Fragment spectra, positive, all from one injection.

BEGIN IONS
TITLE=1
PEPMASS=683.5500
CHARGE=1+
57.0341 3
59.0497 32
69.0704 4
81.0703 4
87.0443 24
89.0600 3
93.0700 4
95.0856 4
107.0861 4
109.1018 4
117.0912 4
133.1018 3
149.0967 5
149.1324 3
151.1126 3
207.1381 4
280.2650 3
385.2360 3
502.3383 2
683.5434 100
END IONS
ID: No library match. Candidate ion formulas, none certain: C40H75O8+, score 0.12. Fragments with one fitting formula: 151.1126 C10H15O+, 149.1324 C11H17+, 109.1018 C8H13+, 107.0861 C8H11+, 95.0856 C7H11+, 93.0700 C7H9+, 89.0600 C4H9O2+, 87.0443 C4H7O2+, 81.0703 C6H9+, 69.0704 C5H9+, 59.0497 C3H7O+, 57.0341 C3H5O+. Retention 7.7 min.

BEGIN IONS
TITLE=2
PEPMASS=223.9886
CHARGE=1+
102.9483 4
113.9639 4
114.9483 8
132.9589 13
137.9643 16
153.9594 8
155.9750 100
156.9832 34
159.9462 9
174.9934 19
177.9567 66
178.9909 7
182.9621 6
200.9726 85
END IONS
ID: Reads as inorganic or metal-containing ion. Confidence 0.80. Retention 7.7 min.

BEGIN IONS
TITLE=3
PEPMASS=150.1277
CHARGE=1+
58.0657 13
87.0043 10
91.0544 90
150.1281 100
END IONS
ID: Tentatively Benzyltrimethylammonium, C[N+](C)(C)Cc1ccccc1 (C10H16N, [M]+). Likely class: Benzene and substituted derivatives. Confidence 0.64. Retention 7.7 min.
Peaks: 150.1281: precursor; 91.0544: C7H7+ (loss of C3H9N); 58.0657: C3H8N+ (loss of C7H8)
Chance of each structure for C10H16N [M]+: Benzyltrimethylammonium, C[N+](C)(C)Cc1ccccc1, p=64%; not listed, p=36%

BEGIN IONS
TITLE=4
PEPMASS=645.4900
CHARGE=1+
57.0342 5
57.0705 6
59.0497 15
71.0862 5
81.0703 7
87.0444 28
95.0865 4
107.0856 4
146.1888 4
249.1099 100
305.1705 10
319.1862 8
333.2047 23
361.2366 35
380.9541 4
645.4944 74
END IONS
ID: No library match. Formula: undetermined. Fragments with one fitting formula: 87.0444 C4H7O2+, 81.0703 C6H9+, 59.0497 C3H7O+, 57.0705 C4H9+, 57.0342 C3H5O+. Retention 7.6 min.

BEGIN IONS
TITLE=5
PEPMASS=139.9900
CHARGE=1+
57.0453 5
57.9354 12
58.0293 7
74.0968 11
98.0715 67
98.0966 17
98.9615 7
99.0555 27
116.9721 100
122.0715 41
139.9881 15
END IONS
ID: Reads as inorganic or metal-containing ion. This scan alone may not settle the call. Confidence 0.78. Retention 7.6 min.

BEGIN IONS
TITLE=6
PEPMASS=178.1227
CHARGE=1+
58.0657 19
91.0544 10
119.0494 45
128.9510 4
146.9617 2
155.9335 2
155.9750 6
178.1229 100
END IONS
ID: Ion C11H16NO+, likely [M]+ of C11H16NO; structure open. This scan alone may not settle the call. Confidence 0.82. Retention 7.7 min.
Peaks: 178.1229: precursor; 119.0494: C8H7O+ (loss of C3H9N); 91.0544: C7H7+ (loss of C4H9NO); 58.0657: C3H8N+
Chance of each structure for C11H16NO [M]+: (2-formylphenyl)methyl-trimethylazanium, C[N+](C)(C)Cc1ccccc1C=O, p=31%; trimethyl(phenacyl)azanium, C[N+](C)(C)CC(=O)c1ccccc1, p=12%; (3-formylphenyl)methyl-trimethylazanium, C[N+](C)(C)Cc1cccc(C=O)c1, p=11%; (4-formylphenyl)methyl-trimethylazanium, C[N+](C)(C)Cc1ccc(C=O)cc1, p=9%; not listed, p=37%

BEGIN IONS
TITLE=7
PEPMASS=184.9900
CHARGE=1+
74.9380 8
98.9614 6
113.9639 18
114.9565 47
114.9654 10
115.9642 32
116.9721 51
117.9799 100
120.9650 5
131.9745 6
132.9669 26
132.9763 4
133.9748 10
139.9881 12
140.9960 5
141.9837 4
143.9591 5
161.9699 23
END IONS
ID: Reads as inorganic or metal-containing ion. Confidence 0.80. Retention 7.7 min.

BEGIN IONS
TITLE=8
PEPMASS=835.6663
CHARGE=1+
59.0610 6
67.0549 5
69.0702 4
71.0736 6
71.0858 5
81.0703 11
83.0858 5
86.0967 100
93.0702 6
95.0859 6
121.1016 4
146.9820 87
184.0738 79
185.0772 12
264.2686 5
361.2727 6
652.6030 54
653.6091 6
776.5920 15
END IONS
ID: Best ion formula, uncertain: C47H93N2NaO6P+. Confidence 0.65. Retention 7.7 min.
Peaks: 776.5920: C44H84NNaO6P+ (loss of C3H9N); 146.9820: C2H5NaO4P+; 95.0859: C7H11+; 93.0702: C7H9+; 86.0967: C5H12N+; 83.0858: C6H11+; 81.0703: C6H9+; 71.0858: C5H11+; 69.0702: C5H9+; 67.0549: C5H7+; 59.0610: C2H7N2+

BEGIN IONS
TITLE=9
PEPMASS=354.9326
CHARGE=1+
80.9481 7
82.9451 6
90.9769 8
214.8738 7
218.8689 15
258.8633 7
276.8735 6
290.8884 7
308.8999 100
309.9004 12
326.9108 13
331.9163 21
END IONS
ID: Reads as inorganic or metal-containing ion. Confidence 0.80. Retention 7.7 min.

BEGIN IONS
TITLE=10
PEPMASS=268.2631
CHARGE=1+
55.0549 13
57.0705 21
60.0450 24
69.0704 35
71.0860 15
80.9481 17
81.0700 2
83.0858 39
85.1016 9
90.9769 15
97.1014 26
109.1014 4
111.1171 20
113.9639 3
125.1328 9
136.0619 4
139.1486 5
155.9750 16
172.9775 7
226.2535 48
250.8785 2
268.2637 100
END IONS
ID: Best ion formula, uncertain: C17H34NO+. Confidence 0.88. Retention 7.7 min.
Peaks: 268.2637: precursor; 226.2535: C15H32N+ (loss of C2H2O); 139.1486: C10H19+; 125.1328: C9H17+; 111.1171: C8H15+; 109.1014: C8H13+; 97.1014: C7H13+; 85.1016: C6H13+; 83.0858: C6H11+; 81.0700: C6H9+; 71.0860: C5H11+; 69.0704: C5H9+; 60.0450: C2H6NO+; 57.0705: C4H9+; 55.0549: C4H7+

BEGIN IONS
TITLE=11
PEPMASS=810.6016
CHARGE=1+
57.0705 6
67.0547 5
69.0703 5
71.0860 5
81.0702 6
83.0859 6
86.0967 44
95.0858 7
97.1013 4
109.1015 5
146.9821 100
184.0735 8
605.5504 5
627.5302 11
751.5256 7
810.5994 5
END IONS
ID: Best ion formula, uncertain: C46H85NO8P+. This scan alone may not settle the call. Much of the strong signal is not assigned to this ion. Retention 7.7 min.

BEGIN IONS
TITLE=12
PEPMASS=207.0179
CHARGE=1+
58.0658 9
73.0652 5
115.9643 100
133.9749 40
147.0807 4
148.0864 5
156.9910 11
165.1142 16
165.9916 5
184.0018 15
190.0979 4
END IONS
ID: Reads as inorganic or metal-containing ion. This scan alone may not settle the call. Confidence 0.76. Retention 7.7 min.

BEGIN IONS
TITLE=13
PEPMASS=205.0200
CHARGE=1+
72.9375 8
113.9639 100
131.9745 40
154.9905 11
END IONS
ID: Reads as inorganic or metal-containing ion. Confidence 0.80. Retention 7.7 min.

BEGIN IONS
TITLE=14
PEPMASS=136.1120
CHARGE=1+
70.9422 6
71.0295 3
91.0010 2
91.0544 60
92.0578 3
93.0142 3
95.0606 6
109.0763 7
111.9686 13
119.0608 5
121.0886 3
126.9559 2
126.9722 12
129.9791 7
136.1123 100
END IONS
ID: Best ion formula, uncertain: C9H14N+. This scan alone may not settle the call. Confidence 0.84. Retention 7.7 min.
Peaks: 136.1123: precursor; 91.0544: C7H7+ (loss of C2H7N)

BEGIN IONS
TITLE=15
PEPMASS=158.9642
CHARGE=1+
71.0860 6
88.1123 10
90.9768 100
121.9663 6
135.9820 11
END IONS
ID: Reads as inorganic or metal-containing ion. Confidence 0.80. Retention 7.7 min.

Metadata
Species: Homo sapiens
Acquired on: Q Exactive
Clinical group: healthy
Extract: ethanol-water (9:1)
Method: C18 positive ESI, Q Exactive
Material: vagina
Dataset: Amerindians UrbanizationGradient
Accession: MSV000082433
